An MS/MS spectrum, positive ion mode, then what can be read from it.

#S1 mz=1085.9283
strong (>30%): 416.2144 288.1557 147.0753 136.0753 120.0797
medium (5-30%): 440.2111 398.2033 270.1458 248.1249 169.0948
Small ions: 147.0753 C5H11N2O3+, 136.0753 C8H10NO+, 120.0797 C8H10N+. Possible markers: 136.0753 (tyrosine immonium), 120.0797 (phenylalanine immonium). Retention time: 351 s.

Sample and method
Organism or sample type: Homo sapiens
Acquired on: maXis
Material: plasma
Title: S aureus infection biomarkers
MassIVE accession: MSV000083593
